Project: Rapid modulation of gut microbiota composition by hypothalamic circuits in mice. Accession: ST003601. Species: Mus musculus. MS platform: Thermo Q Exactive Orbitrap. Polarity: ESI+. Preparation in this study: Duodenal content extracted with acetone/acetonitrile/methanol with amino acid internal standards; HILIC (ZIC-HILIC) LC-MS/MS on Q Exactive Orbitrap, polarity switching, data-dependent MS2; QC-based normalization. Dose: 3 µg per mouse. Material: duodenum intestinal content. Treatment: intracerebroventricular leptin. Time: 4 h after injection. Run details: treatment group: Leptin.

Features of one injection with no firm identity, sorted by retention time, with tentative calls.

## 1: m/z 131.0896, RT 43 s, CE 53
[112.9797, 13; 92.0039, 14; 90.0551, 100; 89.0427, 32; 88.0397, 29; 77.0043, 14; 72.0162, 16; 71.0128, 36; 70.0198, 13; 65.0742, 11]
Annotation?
C6H12NO2+; most likely C6H11NO2 as [M+H]+. No structure assigned. What was isolated is the M+1 isotope of that ion. Confidence 0.89. The spectrum may be mixed.

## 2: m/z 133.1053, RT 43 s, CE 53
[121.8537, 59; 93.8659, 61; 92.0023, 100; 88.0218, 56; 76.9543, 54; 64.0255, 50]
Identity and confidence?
Best ion formula, uncertain: C6H14NO2+. What was isolated is the M+1 isotope of that ion.

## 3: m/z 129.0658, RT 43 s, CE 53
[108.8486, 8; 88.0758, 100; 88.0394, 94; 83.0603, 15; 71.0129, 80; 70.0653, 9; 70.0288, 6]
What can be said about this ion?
The ion is C5H9N2O2+. Class: Carboxylic acids and derivatives. Confidence 1.00.
Peak assignments: m/z 88.0394 C3H6NO2+ (C2H3N lost); m/z 83.0603 C4H7N2+ (CH2O2 lost); m/z 71.0129 C3H3O2+ (C2H6N2 lost); m/z 70.0653 C4H8N+ (CHNO2 lost); m/z 70.0288 C3H4NO+ (C2H5NO lost)

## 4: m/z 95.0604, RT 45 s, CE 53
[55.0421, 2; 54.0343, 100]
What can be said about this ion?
The ion is C5H7N2+. Confidence 1.00.
Peak assignments: m/z 54.0343 C3H4N+ (C2H3N lost)

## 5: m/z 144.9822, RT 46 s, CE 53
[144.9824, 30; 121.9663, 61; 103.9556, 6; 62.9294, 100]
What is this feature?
Reads as inorganic or metal-containing ion. Confidence 0.80.

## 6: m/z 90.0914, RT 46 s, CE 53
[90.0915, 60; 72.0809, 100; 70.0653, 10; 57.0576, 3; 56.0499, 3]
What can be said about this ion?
[M+H]+ of C4H11NO, probably Dimethylethanolamine, CN(C)CCO. Confidence 0.77.
Candidates for C4H11NO [M+H]+, with the chance of each: Dimethylethanolamine, CN(C)CCO: 0.77; not listed: 0.23
Peak assignments: m/z 90.0915 C4H12NO+ precursor; m/z 72.0809 C4H10N+ (H2O lost)

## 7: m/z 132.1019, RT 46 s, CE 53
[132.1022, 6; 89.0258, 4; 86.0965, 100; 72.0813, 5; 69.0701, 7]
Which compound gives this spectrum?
Tentatively Leucine, CC(C)CC(N)C(=O)O or a related isomer (C6H13NO2, [M+H]+). Class: Carboxylic acids and derivatives. Confidence 0.55.
Candidates for C6H13NO2 [M+H]+, with the chance of each: Leucine, CC(C)CC(N)C(=O)O: 0.28; Isoleucine, CCC(C)C(N)C(=O)O: 0.09; not listed: 0.63
Peak assignments: m/z 132.1022 C6H14NO2+ precursor; m/z 86.0965 C5H12N+ (CH2O2 lost); m/z 72.0813 C4H10N+ (C2H4O2 lost); m/z 69.0701 C5H9+ (CH5NO2 lost)

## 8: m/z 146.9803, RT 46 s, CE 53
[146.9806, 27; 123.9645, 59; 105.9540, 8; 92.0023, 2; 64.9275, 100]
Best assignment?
Reads as inorganic or metal-containing ion. Confidence 0.80.

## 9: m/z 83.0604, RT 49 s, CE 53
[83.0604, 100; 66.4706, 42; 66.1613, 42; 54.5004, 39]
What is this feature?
The ion is C4H7N2+. This scan alone may not settle the call. Much of the strong signal is not assigned to this ion.

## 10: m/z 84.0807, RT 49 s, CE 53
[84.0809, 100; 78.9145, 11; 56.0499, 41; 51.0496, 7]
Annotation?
C5H10N+; most likely C5H9N as [M+H]+. No structure assigned. Confidence 0.81. The spectrum may be mixed.
Candidates for C5H9N [M+H]+, with the chance of each: 2-Methylbutyronitrile, CCC(C)C#N: 0.11; not listed: 0.89
Peak assignments: m/z 84.0809 C5H10N+ precursor; m/z 56.0499 C3H6N+ (C2H4 lost)

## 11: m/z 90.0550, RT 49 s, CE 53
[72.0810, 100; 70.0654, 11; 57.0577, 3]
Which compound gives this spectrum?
The ion is C3H8NO2+. Much of the strong signal is not assigned to this ion. The spectrum may be mixed.

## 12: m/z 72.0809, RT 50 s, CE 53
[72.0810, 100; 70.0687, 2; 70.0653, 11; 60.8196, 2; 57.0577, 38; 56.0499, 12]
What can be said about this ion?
The ion is C4H10N+. Confidence 1.00.
Peak assignments: m/z 72.0810 C4H10N+ precursor; m/z 56.0499 C3H6N+ (CH4 lost)

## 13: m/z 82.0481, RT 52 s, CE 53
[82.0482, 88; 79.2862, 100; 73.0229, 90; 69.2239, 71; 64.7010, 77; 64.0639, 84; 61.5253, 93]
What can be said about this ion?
Best ion formula, uncertain: C4H5N2+. What was isolated is the M+1 isotope of that ion.

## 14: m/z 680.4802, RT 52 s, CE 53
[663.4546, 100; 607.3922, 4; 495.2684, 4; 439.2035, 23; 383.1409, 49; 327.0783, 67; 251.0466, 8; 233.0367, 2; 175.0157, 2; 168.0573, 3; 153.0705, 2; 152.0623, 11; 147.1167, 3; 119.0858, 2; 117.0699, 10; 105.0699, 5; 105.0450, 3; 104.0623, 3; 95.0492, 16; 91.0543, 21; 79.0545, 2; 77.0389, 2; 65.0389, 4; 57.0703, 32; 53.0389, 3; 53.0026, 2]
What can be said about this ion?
Likely Tris(2,4-di-tert-butylphenyl)phosphate, CC(C)(C)c1ccc(OP(=O)(Oc2ccc(C(C)(C)C)cc2C(C)(C)C)Oc2ccc(C(C)(C)C)cc2C(C)(C)C)c(C(C)(C)C)c1 or a close isomer (C42H63O4P, [M+NH4]+). Confidence 0.71.
Candidates for C42H63O4P [M+NH4]+, with the chance of each: Tris(2,4-di-tert-butylphenyl)phosphate, CC(C)(C)c1ccc(OP(=O)(Oc2ccc(C(C)(C)C)cc2C(C)(C)C)Oc2ccc(C(C)(C)C)cc2C(C)(C)C)c(C(C)(C)C)c1: 0.34; tris(3,5-ditert-butylphenyl) phosphate, CC(C)(C)c1cc(OP(=O)(Oc2cc(C(C)(C)C)cc(C(C)(C)C)c2)Oc2cc(C(C)(C)C)cc(C(C)(C)C)c2)cc(C(C)(C)C)c1: 0.06; tris[4-(2,4,4-trimethylpentan-2-yl)phenyl] phosphate, CC(C)(C)CC(C)(C)c1ccc(OP(=O)(Oc2ccc(C(C)(C)CC(C)(C)C)cc2)Oc2ccc(C(C)(C)CC(C)(C)C)cc2)cc1: 0.05; tris(3,4-ditert-butylphenyl) phosphate, CC(C)(C)c1ccc(OP(=O)(Oc2ccc(C(C)(C)C)c(C(C)(C)C)c2)Oc2ccc(C(C)(C)C)c(C(C)(C)C)c2)cc1C(C)(C)C: 0.03; not listed: 0.52
Peak assignments: m/z 663.4546 C42H64O4P+ (NH3 lost); m/z 607.3922 C38H56O4P+ (C4H11N lost); m/z 439.2035 C26H32O4P+; m/z 383.1409 C22H24O4P+; m/z 327.0783 C18H16O4P+; m/z 251.0466 C12H12O4P+; m/z 117.0699 C9H9+; m/z 105.0699 C8H9+; m/z 95.0492 C6H7O+; m/z 91.0543 C7H7+; m/z 57.0703 C4H9+

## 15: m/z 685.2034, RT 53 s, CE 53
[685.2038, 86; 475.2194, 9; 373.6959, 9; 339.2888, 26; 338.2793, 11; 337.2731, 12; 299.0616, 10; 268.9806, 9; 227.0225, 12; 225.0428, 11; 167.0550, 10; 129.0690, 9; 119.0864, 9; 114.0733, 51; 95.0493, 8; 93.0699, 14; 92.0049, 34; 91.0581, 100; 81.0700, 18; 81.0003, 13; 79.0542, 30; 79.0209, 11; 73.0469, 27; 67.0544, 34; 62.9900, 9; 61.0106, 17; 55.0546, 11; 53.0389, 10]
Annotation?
Low-mass fragments fit 95.0493 C6H7O+, 93.0699 C7H9+, 81.0700 C6H9+, 79.0542 C6H7+, 67.0544 C5H7+, 55.0546 C4H7+, 53.0389 C4H5+. No confident formula. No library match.
